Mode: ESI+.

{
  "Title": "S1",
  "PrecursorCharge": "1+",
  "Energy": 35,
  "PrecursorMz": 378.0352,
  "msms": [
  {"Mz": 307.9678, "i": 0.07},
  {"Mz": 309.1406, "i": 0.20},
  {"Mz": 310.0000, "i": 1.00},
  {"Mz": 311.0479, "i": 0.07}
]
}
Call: Likely inorganic or metal-containing ion. A better scan would help confirm this. Confidence 0.78. Eluted at 244 s.

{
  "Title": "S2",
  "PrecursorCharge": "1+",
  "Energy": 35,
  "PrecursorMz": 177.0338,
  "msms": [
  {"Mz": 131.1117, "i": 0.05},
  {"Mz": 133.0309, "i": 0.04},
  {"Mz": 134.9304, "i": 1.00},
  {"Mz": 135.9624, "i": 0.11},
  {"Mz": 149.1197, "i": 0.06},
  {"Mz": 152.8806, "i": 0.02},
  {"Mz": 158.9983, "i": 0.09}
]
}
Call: Likely inorganic or metal-containing ion. Confidence 0.80. Eluted at 241 s.

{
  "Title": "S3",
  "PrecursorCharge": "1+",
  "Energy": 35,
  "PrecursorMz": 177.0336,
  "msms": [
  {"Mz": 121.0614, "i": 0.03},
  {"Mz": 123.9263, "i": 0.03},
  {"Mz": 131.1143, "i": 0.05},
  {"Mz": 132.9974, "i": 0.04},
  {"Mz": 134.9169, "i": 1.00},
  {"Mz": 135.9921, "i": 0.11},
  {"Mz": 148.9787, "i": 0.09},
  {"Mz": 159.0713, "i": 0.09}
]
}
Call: Likely inorganic or metal-containing ion. A better scan would help confirm this. Confidence 0.78. Eluted at 243 s.

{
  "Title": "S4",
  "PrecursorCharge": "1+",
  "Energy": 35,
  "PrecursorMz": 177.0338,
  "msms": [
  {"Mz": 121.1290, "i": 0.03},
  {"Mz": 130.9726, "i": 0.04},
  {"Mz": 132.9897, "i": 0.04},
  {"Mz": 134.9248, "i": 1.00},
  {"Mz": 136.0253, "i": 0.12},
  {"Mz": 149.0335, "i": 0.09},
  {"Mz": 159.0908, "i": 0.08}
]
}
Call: Likely inorganic or metal-containing ion. A better scan would help confirm this. Confidence 0.78. Eluted at 240 s.

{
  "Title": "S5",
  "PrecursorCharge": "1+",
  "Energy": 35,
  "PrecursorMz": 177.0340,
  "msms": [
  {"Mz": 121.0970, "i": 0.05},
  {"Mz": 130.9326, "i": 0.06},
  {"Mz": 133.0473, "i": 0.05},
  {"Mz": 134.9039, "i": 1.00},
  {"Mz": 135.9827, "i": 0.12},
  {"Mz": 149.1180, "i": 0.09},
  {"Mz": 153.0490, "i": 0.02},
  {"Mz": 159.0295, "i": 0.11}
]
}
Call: Likely inorganic or metal-containing ion. A better scan would help confirm this. Confidence 0.78. Eluted at 245 s.

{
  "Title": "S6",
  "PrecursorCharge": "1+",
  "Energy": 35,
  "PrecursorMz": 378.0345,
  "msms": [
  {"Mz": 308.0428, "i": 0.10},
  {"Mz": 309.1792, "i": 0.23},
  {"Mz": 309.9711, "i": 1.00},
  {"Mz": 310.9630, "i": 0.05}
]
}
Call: Likely inorganic or metal-containing ion. A better scan would help confirm this. Confidence 0.78. Eluted at 242 s.

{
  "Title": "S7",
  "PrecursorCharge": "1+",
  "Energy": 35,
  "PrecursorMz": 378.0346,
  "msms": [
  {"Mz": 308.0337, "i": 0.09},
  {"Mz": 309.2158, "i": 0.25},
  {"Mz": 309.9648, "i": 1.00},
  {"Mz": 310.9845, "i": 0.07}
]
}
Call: Likely inorganic or metal-containing ion. A better scan would help confirm this. Confidence 0.78. Eluted at 241 s.

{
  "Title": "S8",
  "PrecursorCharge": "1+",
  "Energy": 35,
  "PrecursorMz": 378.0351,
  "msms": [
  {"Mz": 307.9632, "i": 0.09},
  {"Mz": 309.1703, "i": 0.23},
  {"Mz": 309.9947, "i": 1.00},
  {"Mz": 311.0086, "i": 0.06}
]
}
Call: Likely inorganic or metal-containing ion. A better scan would help confirm this. Confidence 0.78. Eluted at 246 s.

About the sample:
Listed for the study as a whole: Jatropha curcas, blank sample
Instrument: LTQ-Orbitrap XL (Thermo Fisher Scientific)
Sample metadata: organism: Jatropha curcas; tissue: fruit; isolate: KDRI2022_SE15_JC0004; dev stage: stage 4
Study: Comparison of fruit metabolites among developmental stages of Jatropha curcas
